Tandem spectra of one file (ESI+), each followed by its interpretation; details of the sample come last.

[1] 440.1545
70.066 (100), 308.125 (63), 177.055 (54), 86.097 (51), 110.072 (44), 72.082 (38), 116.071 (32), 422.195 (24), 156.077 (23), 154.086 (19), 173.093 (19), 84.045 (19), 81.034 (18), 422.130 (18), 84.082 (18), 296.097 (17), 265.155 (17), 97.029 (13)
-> Fragments with one fitting formula: 173.093 C7H13N2O3+, 156.077 C6H10N3O2+, 116.071 C5H10NO2+, 110.072 C5H8N3+, 97.029 C5H5O2+, 86.097 C5H12N+, 84.082 C5H10N+, 84.045 C4H6NO+, 81.034 C5H5O+, 72.082 C4H10N+, 70.066 C4H8N+. Often a marker: 110.072 (histidine immonium), 86.097 (leucine or isoleucine immonium), 84.082 (lysine or pipecolate immonium); isomers are possible. No confident formula. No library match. Elutes at 6.9 min.

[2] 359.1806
86.097 (100, C5H12N+), 70.066 (97, C4H8N+), 158.097 (69, C11H12N+), 115.087 (66, C5H11N2O+), 217.134 (49, C13H17N2O+), 185.056 (44, C7H9N2O4+), 197.129 (39, C10H17N2O2+), 97.029 (34, C5H5O2+), 215.140 (32, C10H19N2O3+), 315.172 (28), 96.045 (25, C5H6NO+), 116.071 (23, C5H10NO2+), 196.076 (19, C13H10NO+), 72.082 (18, C4H10N+), 342.139 (18), 202.083 (17), 182.082 (16, C9H12NO3+), 110.072 (15)
-> Tentative composition C16H27N2O7+. Estimated probability 0.51. Elutes at 6.9 min.

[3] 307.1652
307.168 (100, C16H23N2O4+ precursor), 289.123 (25), 70.066 (22, C4H8N+), 86.097 (17, C5H12N+), 261.125 (16, C14H17N2O3+ (loss of C2H6O)), 289.089 (14), 290.106 (13), 261.160 (11, C15H21N2O2+ (loss of CH2O2)), 110.072 (10), 136.113 (9, C9H14N+), 81.034 (8, C5H5O+), 289.158 (8), 84.081 (8, C5H10N+), 261.090 (8), 222.077 (7, C11H12NO4+ (loss of C5H11N)), 259.144 (7), 116.071 (7, C5H10NO2+), 134.097 (6, C9H12N+)
-> C16H23N2O4+; most likely C16H22N2O4 as [M+H]+. No structure assigned. This scan alone may not settle the call. Estimated probability 0.71. Elutes at 6.9 min.

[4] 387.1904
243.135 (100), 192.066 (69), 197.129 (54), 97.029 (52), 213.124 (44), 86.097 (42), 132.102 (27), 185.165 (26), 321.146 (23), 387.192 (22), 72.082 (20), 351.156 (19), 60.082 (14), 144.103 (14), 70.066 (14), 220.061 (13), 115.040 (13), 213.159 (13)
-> Fragments with one fitting formula: 144.103 C7H14NO2+, 132.102 C6H14NO2+, 115.040 C5H7O3+, 97.029 C5H5O2+, 86.097 C5H12N+, 72.082 C4H10N+, 70.066 C4H8N+. Often a marker: 86.097 (leucine or isoleucine immonium); isomers are possible. Ranked ion formulas (unconfirmed): C21H27N2O5+ (85% of fragment height). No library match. Elutes at 6.9 min.

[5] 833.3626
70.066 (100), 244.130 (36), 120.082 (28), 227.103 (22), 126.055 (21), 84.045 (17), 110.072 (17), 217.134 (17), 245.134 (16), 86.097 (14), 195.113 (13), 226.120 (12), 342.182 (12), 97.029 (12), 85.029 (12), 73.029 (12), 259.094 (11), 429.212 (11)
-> Fragments with one fitting formula: 126.055 C6H8NO2+, 120.082 C8H10N+, 110.072 C5H8N3+, 97.029 C5H5O2+, 86.097 C5H12N+, 85.029 C4H5O2+, 84.045 C4H6NO+, 73.029 C3H5O2+, 70.066 C4H8N+. Often a marker: 120.082 (phenylalanine immonium), 110.072 (histidine immonium), 84.045 (glutamate or glutamine fragment); isomers are possible. No confident formula. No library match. Elutes at 6.9 min.

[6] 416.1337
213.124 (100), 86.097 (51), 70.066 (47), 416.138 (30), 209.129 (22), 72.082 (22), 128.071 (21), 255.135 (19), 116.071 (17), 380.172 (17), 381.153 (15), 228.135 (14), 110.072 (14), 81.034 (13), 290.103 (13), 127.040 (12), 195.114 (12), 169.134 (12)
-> Fragments with one fitting formula: 169.134 C9H17N2O+, 128.071 C6H10NO2+, 127.040 C6H7O3+, 116.071 C5H10NO2+, 110.072 C5H8N3+, 86.097 C5H12N+, 81.034 C5H5O+, 72.082 C4H10N+, 70.066 C4H8N+. Often a marker: 86.097 (leucine or isoleucine immonium), 70.066 (proline immonium); isomers are possible. Ranked ion formulas (unconfirmed): C13H26N3O10S+ (87% of fragment height). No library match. Elutes at 6.9 min.

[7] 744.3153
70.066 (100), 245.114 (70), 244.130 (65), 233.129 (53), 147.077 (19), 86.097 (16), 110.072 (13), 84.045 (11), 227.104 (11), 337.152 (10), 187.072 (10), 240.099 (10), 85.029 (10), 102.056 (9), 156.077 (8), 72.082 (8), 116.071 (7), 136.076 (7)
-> Fragments with one fitting formula: 156.077 C6H10N3O2+, 147.077 C5H11N2O3+, 136.076 C8H10NO+, 116.071 C5H10NO2+, 110.072 C5H8N3+, 102.056 C4H8NO2+, 86.097 C5H12N+, 85.029 C4H5O2+, 84.045 C4H6NO+, 72.082 C4H10N+, 70.066 C4H8N+. Often a marker: 86.097 (leucine or isoleucine immonium), 70.066 (proline immonium); isomers are possible. Ranked ion formulas (unconfirmed): C28H50N5O18+ (100% of fragment height). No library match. Elutes at 6.9 min.

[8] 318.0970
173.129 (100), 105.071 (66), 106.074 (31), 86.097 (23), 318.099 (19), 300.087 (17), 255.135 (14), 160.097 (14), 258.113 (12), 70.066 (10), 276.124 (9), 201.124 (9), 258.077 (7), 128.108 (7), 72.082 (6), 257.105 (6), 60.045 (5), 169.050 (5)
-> Losses from the precursor: H2O to 300.087. Fragments with one fitting formula: 173.129 C8H17N2O2+, 160.097 C7H14NO3+, 128.108 C7H14NO+, 105.071 C8H9+, 86.097 C5H12N+, 70.066 C4H8N+. Often a marker: 86.097 (leucine or isoleucine immonium); isomers are possible. No confident formula. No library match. Elutes at 6.9 min.

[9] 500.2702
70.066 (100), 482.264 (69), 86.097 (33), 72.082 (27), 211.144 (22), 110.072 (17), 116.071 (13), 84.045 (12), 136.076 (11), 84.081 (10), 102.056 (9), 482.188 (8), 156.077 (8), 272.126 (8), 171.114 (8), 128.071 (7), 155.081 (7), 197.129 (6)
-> Fragments with one fitting formula: 171.114 C8H15N2O2+, 156.077 C6H10N3O2+, 136.076 C8H10NO+, 128.071 C6H10NO2+, 116.071 C5H10NO2+, 110.072 C5H8N3+, 102.056 C4H8NO2+, 86.097 C5H12N+, 84.081 C5H10N+, 84.045 C4H6NO+, 72.082 C4H10N+, 70.066 C4H8N+. Often a marker: 110.072 (histidine immonium), 86.097 (leucine or isoleucine immonium), 70.066 (proline immonium); isomers are possible. No confident formula. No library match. Elutes at 6.9 min.

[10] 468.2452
86.097 (100, C5H12N+), 70.066 (78, C4H8N+), 147.077 (62, C5H11N2O3+), 72.082 (37, C4H10N+), 110.072 (34, C5H8N3+), 130.051 (34, C5H8NO3+), 144.102 (26, C7H14NO2+), 84.045 (24, C4H6NO+), 156.077 (23, C6H10N3O2+), 293.149 (22), 213.125 (22, C10H17N2O3+), 450.180 (22), 380.135 (21, C16H20N4O7+•), 209.093 (19, C10H13N2O3+), 116.071 (18, C5H10NO2+), 96.045 (15, C5H6NO+), 143.119 (15, C7H15N2O+), 102.056 (14, C4H8NO2+)
-> Tentative composition C21H34N5O7+. Estimated probability 0.52. Elutes at 6.9 min.

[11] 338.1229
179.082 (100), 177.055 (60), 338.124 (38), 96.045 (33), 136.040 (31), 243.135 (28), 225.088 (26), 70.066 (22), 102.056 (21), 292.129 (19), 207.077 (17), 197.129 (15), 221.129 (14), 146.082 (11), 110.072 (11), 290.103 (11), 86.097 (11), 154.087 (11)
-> Tentative composition C16H20NO7+. This scan alone may not settle the call. Elutes at 6.9 min.

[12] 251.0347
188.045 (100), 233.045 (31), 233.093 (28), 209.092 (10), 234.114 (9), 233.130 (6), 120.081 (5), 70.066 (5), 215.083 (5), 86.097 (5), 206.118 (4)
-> Fragments with one fitting formula: 70.066 C4H8N+. No confident formula. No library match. Elutes at 6.9 min.

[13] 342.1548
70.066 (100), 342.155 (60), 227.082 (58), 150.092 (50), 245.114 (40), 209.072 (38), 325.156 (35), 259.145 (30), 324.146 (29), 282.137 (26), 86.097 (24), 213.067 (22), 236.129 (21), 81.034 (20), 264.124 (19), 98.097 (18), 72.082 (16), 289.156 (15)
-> Tentative composition C16H24NO7+. This ion alone may not settle the call. Elutes at 6.9 min.

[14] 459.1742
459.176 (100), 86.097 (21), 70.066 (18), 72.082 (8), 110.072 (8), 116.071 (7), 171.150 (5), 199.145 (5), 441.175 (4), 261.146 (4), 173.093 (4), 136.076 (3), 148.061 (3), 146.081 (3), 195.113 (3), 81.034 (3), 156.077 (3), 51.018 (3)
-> Fragments with one fitting formula: 173.093 C7H13N2O3+, 171.150 C9H19N2O+, 148.061 C5H10NO4+, 146.081 C6H12NO3+, 116.071 C5H10NO2+, 110.072 C5H8N3+, 86.097 C5H12N+, 81.034 C5H5O+, 72.082 C4H10N+, 70.066 C4H8N+. Often a marker: 110.072 (histidine immonium), 86.097 (leucine or isoleucine immonium), 70.066 (proline immonium); isomers are possible. No confident formula. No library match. Elutes at 6.9 min.

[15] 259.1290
157.061 (100, C6H9N2O3+), 144.102 (42, C7H14NO2+), 126.092 (36, C7H12NO+), 231.134 (33, C10H19N2O4+ (loss of CO)), 213.124 (32, C10H17N2O3+ (loss of CH2O2)), 129.066 (21, C5H9N2O2+), 96.045 (20, C5H6NO+), 241.098 (19), 211.087 (18), 145.061 (14, C5H9N2O3+), 241.120 (10), 128.107 (9, C7H14NO+), 84.082 (7, C5H10N+), 189.124 (6, C8H17N2O3+ (loss of C3H2O2)), 86.097 (6, C5H12N+), 216.126 (5), 119.050 (5, C8H7O+), 99.056 (4, C4H7N2O+)
-> C11H19N2O5+; most likely C11H18N2O5 as [M+H]+. No structure assigned. Likely class: Carboxylic acids and derivatives. Estimated probability 0.89. Elutes at 6.9 min.

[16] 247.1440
160.100 (100, C10H12N2+•), 247.144 (74, C14H19N2O2+ precursor), 86.097 (70, C5H12N+), 87.100 (29), 88.104 (7), 229.134 (7, C14H17N2O+ (loss of H2O)), 229.062 (5)
-> Tentative composition C14H19N2O2+. May be an in-source fragment. Estimated probability 0.89. Elutes at 6.9 min.

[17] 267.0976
177.103 (100, C10H13N2O+ (loss of C2H2O4)), 189.066 (53, C10H9N2O2+ (loss of C2H6O3)), 267.100 (50, C12H15N2O5+ precursor), 221.132 (30), 177.067 (29, C9H9N2O2+ (loss of C3H6O3)), 231.078 (25, C12H11N2O3+ (loss of 2 H2O)), 195.113 (24, C10H15N2O2+ (loss of C2O3)), 180.074 (14), 194.054 (14), 249.088 (12, C12H13N2O4+ (loss of H2O)), 86.097 (10), 179.090 (10), 70.066 (9, C4H8N+), 110.072 (8), 165.075 (8), 162.064 (8), 250.114 (7), 249.121 (7)
-> C12H15N2O5+; most likely C12H14N2O5 as [M+H]+. No structure assigned. Estimated probability 0.75. Elutes at 6.9 min.

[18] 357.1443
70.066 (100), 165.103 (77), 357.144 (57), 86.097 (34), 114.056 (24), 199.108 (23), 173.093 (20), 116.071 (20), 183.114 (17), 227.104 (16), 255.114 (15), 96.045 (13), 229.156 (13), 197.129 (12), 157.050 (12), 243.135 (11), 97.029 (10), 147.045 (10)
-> Ranked ion formulas (unconfirmed): C19H21N2O5+ (89% of fragment height). Top candidate: [M+H]+ of C19H20N2O5. If C19H21N2O5+: fragment formulas: 255.114 C15H15N2O2+, 227.104 C10H15N2O4+, 199.108 C9H15N2O3+, 183.114 C9H15N2O2+, 173.093 C7H13N2O3+, 165.103 C9H13N2O+, 157.050 C7H9O4+, 147.045 C9H7O2+, 116.071 C5H10NO2+, 114.056 C5H8NO2+, 97.029 C5H5O2+, 96.045 C5H6NO+, 86.097 C5H12N+, 70.066 C4H8N+. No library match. Elutes at 6.9 min.

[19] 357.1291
70.066 (100, C4H8N+), 165.103 (90, C9H13N2O+), 86.097 (41, C5H12N+), 114.056 (23, C5H8NO2+), 116.071 (22, C5H10NO2+), 197.129 (20, C10H17N2O2+), 199.108 (20, C9H15N2O3+), 173.093 (18, C7H13N2O3+), 157.050 (16, C7H9O4+), 183.114 (16, C9H15N2O2+), 227.103 (15, C10H15N2O4+), 255.113 (14), 97.029 (14, C5H5O2+), 134.045 (14, C4H8NO4+), 96.045 (13, C5H6NO+), 229.155 (13), 147.092 (11, C9H11N2+), 243.135 (10, C11H19N2O4+)
-> Tentative composition C15H21N2O8+. Estimated probability 0.56. Elutes at 6.9 min.

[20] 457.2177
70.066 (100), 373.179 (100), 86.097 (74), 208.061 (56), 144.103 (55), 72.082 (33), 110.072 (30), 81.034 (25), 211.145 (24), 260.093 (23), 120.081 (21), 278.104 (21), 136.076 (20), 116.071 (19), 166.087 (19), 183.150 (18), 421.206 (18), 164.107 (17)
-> Fragments with one fitting formula: 144.103 C7H14NO2+, 136.076 C8H10NO+, 120.081 C8H10N+, 116.071 C5H10NO2+, 110.072 C5H8N3+, 86.097 C5H12N+, 81.034 C5H5O+, 70.066 C4H8N+. Often a marker: 136.076 (tyrosine immonium), 120.081 (phenylalanine immonium), 110.072 (histidine immonium); isomers are possible. No confident formula. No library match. Elutes at 6.9 min.

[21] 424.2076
424.212 (100, C20H30N3O7+ precursor), 96.045 (47, C5H6NO+), 168.139 (41, C10H18NO+), 263.176 (38, C15H23N2O2+), 72.082 (29, C4H10N+), 70.066 (19, C4H8N+), 213.124 (17, C10H17N2O3+), 178.087 (15, C10H12NO2+), 86.097 (12, C5H12N+), 214.128 (11), 156.078 (11, C6H10N3O2+), 309.182 (9, C16H25N2O4+), 110.072 (8, C5H8N3+), 196.134 (7, C11H18NO2+), 204.067 (6, C11H10NO3+), 169.098 (5, C8H13N2O2+), 97.066 (5, C6H9O+), 116.071 (5, C5H10NO2+)
-> Tentative composition C20H30N3O7+. This spectrum alone may not be enough to confirm it. Estimated probability 0.73. Elutes at 7.0 min.
Structure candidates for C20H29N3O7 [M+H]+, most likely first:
  33% Ile-Glu-Tyr, CCC(C)C(N)C(=O)NC(CCC(=O)O)C(=O)NC(Cc1ccc(O)cc1)C(=O)O
  3% Leu-Glu-Tyr, CC(C)CC(N)C(=O)NC(CCC(=O)O)C(=O)NC(Cc1ccc(O)cc1)C(=O)O
  64% not listed

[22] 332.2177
173.129 (100, C8H17N2O2+), 86.097 (38, C5H12N+), 70.066 (16, C4H8N+), 201.124 (16, C9H17N2O3+), 314.099 (15), 72.082 (13, C4H10N+), 129.103 (12, C6H13N2O+), 315.099 (11), 148.113 (8, C10H14N+), 315.136 (6), 287.104 (6), 101.072 (5, C4H9N2O+), 110.072 (5, C5H8N3+), 176.107 (5, C11H14NO+), 130.051 (4, C5H8NO3+), 286.109 (4)
-> C15H30N3O5+; most likely C15H29N3O5 as [M+H]+. No structure assigned. Estimated probability 0.81. Elutes at 7.0 min.
Structure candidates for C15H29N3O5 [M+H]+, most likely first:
  18% Ser-Ile-Ile, CCC(C)C(NC(=O)C(NC(=O)C(N)CO)C(C)CC)C(=O)O
  10% Ser-Ile-Leu, CCC(C)C(NC(=O)C(N)CO)C(=O)NC(CC(C)C)C(=O)O
  8% Thr-Val-Leu, CC(C)CC(NC(=O)C(NC(=O)C(N)C(C)O)C(C)C)C(=O)O
  6% Ser-Leu-Leu, CC(C)CC(NC(=O)C(CC(C)C)NC(=O)C(N)CO)C(=O)O
  6% Thr-Val-Ile, CCC(C)C(NC(=O)C(NC(=O)C(N)C(C)O)C(C)C)C(=O)O
  52% not listed

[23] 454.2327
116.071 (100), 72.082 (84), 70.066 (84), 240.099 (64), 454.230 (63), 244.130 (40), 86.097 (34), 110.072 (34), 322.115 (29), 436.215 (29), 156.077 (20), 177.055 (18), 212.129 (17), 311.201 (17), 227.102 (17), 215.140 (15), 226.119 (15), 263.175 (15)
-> Fragments with one fitting formula: 156.077 C6H10N3O2+, 116.071 C5H10NO2+, 110.072 C5H8N3+, 86.097 C5H12N+, 72.082 C4H10N+, 70.066 C4H8N+. Often a marker: 110.072 (histidine immonium), 86.097 (leucine or isoleucine immonium), 70.066 (proline immonium); isomers are possible. No confident formula. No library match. Elutes at 7.0 min.

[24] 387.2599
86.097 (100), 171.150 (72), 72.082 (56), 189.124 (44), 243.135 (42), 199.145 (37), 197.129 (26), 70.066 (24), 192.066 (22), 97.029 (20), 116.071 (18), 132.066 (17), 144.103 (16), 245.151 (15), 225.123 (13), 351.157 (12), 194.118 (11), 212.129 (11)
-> Fragments with one fitting formula: 171.150 C9H19N2O+, 144.103 C7H14NO2+, 132.066 C5H10NO3+, 116.071 C5H10NO2+, 97.029 C5H5O2+, 86.097 C5H12N+, 72.082 C4H10N+, 70.066 C4H8N+. Often a marker: 86.097 (leucine or isoleucine immonium), 70.066 (proline immonium); isomers are possible. Ranked ion formulas (unconfirmed): C18H35N4O5+ (90% of fragment height). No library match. Elutes at 7.0 min.

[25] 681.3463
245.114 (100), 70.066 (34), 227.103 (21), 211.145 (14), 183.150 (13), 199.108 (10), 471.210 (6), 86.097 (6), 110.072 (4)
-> Fragments with one fitting formula: 86.097 C5H12N+, 70.066 C4H8N+. Often a marker: 70.066 (proline immonium); isomers are possible. No confident formula. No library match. Elutes at 7.0 min.

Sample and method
Source given for the study: cereal vinegar sediment (food)
Acquired on: Q Exactive HF-X
Study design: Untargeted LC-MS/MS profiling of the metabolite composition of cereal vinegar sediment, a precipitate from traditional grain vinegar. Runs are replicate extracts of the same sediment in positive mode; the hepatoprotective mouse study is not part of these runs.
Extract: 80% methanol
Method: positive mode, HSS T3, Q Exactive HF-X
Material: cereal vinegar sediment
Data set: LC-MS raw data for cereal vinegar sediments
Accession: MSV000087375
